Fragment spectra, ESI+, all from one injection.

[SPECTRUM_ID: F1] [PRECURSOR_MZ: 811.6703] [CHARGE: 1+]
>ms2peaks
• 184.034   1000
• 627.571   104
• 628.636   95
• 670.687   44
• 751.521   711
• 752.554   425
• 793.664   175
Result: Ion formula probably C47H92N2O6P+. Some main peaks are unassigned, so the spectrum may be mixed. Retention time: 1350 s.

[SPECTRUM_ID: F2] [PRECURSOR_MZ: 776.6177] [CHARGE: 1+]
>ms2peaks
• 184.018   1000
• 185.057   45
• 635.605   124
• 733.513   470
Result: Ion formula probably C43H87NO8P+. Some main peaks are unassigned, so the spectrum may be mixed. Retention time: 1369 s.

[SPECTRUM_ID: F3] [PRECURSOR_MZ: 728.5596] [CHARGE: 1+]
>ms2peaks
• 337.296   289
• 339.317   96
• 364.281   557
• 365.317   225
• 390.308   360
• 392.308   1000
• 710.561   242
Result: Ion formula probably C41H79NO7P+. This scan alone may not settle the call. Retention time: 1335 s.

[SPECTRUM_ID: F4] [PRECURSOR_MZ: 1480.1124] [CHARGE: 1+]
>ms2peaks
• 147.996   56
• 169.065   53
• 184.074   1000 C5H15NO4P+
• 231.146   77
• 312.360   63
• 315.928   60
• 317.098   68
• 323.995   128
• 365.048   66
• 406.059   102
• 620.863   71
• 640.691   66
• 770.559   64
• 890.492   69
• 970.184   62
• 1059.594   90
• 1277.142   104
Result: Ion formula probably C84H157N2O14P2+. Retention time: 1325 s.

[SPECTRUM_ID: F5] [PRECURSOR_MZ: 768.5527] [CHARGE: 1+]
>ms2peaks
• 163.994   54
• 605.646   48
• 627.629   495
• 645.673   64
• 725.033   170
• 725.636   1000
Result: Composition C41H80NNaO8P+; not identified further. This scan alone may not settle the call. Some main peaks are unassigned, so the spectrum may be mixed. Retention time: 1358 s.

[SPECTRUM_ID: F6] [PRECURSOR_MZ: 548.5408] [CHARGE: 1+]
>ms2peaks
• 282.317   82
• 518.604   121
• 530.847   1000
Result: Composition C36H70NO2+; not identified further. This scan alone may not settle the call. Some main peaks are unassigned, so the spectrum may be mixed. Retention time: 1353 s.

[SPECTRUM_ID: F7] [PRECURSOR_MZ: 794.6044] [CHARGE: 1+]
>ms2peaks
• 95.086   66 C7H11+
• 97.065   43 C6H9O+
• 109.101   47 C8H13+
• 120.966   56
• 121.102   45 C9H13+
• 135.117   45 C10H15+
• 146.982   1000 C2H5NaO4P+
• 164.009   88 C2H8NNaO4P+
• 279.269   196 C19H35O+
• 307.301   102 C21H39O+
• 589.557   183 C39H73O3+
• 611.539   148
• 631.568   77 C41H75O4+
• 653.550   90
• 735.532   675 C41H77NaO7P+ (C3H9N lost)
• 794.606   84 C44H86NNaO7P+ precursor
Result: A weak lead: PC O-36:2, C44H86NO7P, [M+Na]+. (p = 0.64). Retention time: 1372 s.

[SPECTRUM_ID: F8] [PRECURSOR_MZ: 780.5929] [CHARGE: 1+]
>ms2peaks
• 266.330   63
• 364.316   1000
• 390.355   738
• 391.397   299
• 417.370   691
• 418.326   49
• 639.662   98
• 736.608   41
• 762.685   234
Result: Ion formula probably C45H83NO7P+. This scan alone may not settle the call. Retention time: 1362 s.

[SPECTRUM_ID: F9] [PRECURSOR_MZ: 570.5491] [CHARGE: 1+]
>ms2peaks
• 93.070   26 C7H9+
• 95.086   279 C7H11+
• 96.092   33
• 97.102   83 C7H13+
• 107.086   30 C8H11+
• 109.101   163 C8H13+
• 111.117   48 C8H15+
• 121.102   108 C9H13+
• 123.117   86 C9H15+
• 125.133   24 C9H17+
• 135.117   112 C10H15+
• 137.133   37 C10H17+
• 149.133   54 C11H17+
• 207.211   27 C15H27+
• 225.222   183 C15H29O+
• 254.287   83
• 272.297   172
• 570.549   1000 C35H72NO4+ precursor
Result: Ion formula probably C35H72NO4+. This scan alone may not settle the call. (p = 0.54). Retention time: 1371 s.

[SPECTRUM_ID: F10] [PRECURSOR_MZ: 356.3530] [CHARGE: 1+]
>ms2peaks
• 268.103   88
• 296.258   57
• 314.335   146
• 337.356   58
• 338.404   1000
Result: Ion formula probably C22H46NO2+. Some main peaks are unassigned, so the spectrum may be mixed. Retention time: 1368 s.

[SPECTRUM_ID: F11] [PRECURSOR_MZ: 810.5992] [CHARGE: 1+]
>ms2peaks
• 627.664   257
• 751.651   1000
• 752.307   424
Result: Composition C44H86NNaO8P+; not identified further. This scan alone may not settle the call. Some main peaks are unassigned, so the spectrum may be mixed. Retention time: 1331 s.

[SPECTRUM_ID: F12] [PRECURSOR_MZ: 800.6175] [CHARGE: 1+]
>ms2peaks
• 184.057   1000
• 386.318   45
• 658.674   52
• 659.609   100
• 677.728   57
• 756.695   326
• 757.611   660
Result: Ion formula probably C45H87NO8P+. This scan alone may not settle the call. Retention time: 1306 s.

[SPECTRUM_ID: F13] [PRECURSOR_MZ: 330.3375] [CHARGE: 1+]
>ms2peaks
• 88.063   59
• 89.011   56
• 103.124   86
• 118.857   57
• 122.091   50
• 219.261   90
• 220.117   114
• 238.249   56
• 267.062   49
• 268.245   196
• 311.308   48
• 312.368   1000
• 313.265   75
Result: Ion formula probably C20H44NO2+. Some main peaks are unassigned, so the spectrum may be mixed. Retention time: 1363 s.

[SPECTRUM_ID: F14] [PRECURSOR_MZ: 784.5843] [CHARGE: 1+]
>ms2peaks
• 146.982   1000 C2H5NaO4P+
• 184.074   62
• 441.239   43 C21H39NaO6P+
• 579.537   432 C37H71O4+
• 601.519   446
• 725.511   162 C39H75NaO8P+ (C3H9N lost)
• 784.586   63 C42H84NNaO8P+ precursor
Result: Ion formula probably C42H84NNaO8P+. (p = 0.63). Retention time: 1328 s.

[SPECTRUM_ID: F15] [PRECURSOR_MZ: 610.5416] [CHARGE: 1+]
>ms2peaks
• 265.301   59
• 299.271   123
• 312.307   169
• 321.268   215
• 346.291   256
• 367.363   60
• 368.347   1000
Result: Ion formula probably C37H72NO5+. This scan alone may not settle the call. Retention time: 1371 s.

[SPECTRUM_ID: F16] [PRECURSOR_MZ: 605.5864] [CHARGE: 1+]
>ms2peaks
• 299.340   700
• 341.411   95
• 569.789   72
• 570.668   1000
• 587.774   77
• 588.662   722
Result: Reads as inorganic or metal-containing ion. (p = 0.65). Retention time: 1370 s.

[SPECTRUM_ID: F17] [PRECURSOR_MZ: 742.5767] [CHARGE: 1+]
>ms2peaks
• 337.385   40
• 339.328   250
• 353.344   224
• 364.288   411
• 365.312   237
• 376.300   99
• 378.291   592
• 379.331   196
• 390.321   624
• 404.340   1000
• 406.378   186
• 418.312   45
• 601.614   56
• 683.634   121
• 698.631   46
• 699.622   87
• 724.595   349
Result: Ion formula probably C42H81NO7P+. Retention time: 1364 s.

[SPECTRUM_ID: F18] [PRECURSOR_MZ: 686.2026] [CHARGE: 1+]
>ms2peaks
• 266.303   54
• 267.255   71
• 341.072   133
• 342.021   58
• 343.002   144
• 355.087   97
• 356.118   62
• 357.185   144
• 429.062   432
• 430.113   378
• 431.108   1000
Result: Reads as siloxane background ion. This scan alone may not settle the call. (p = 0.93). Retention time: 1316 s.

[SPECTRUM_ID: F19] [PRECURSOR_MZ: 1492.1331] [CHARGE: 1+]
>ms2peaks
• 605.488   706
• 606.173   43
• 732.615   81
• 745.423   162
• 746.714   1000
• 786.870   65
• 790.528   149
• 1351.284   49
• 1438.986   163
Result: Ion formula probably C82H161N2O16P2+. Another ion of the same compound would help confirm this. Some main peaks are unassigned, so the spectrum may be mixed. Retention time: 1351 s.

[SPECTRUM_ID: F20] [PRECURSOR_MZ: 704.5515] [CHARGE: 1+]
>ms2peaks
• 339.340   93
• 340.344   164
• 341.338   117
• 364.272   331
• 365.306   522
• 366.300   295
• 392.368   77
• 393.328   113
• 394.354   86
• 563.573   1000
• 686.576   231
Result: Ion formula probably C39H77NO7P+. What was isolated is the M+2 isotope of that ion. Retention time: 1323 s.

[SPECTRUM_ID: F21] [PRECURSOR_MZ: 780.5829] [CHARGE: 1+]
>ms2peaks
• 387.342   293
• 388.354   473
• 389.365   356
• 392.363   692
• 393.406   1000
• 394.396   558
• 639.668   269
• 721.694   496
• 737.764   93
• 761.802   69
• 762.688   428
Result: Ion formula probably C45H81NO7P+. What was isolated is the M+2 isotope of that ion. Retention time: 1326 s.

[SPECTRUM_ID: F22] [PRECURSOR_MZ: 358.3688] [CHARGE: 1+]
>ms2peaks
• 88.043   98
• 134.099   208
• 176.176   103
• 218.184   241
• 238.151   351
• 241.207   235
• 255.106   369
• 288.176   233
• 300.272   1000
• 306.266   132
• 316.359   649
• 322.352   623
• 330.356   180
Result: Ion formula probably C22H48NO2+. Some main peaks are unassigned, so the spectrum may be mixed. Retention time: 1365 s.

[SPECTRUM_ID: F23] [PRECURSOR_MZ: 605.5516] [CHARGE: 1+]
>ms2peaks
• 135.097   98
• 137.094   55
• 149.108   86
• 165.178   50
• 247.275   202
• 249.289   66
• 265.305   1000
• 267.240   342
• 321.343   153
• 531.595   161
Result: Ion formula probably C39H73O4+. This scan alone may not settle the call. Some main peaks are unassigned, so the spectrum may be mixed. Retention time: 1350 s.

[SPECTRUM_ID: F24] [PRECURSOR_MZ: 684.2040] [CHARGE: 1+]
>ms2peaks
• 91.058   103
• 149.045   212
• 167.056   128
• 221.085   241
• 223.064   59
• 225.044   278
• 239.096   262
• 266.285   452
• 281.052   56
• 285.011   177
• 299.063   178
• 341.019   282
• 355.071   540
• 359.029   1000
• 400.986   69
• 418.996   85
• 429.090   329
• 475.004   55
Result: Reads as siloxane background ion. (p = 0.95). Retention time: 1315 s.

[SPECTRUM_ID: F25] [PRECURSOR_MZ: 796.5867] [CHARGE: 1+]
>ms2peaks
• 184.073   116 C9H12O4+•
• 655.595   1000
• 656.200   930
• 752.612   70
Result: Ion formula probably C45H83NO8P+. (p = 0.82). Retention time: 1359 s.

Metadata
Source: Homo sapiens
Acquired on: LTQ Orbitrap Velos
Material: cells
Time: 48 h
Strain: HEK293T
Data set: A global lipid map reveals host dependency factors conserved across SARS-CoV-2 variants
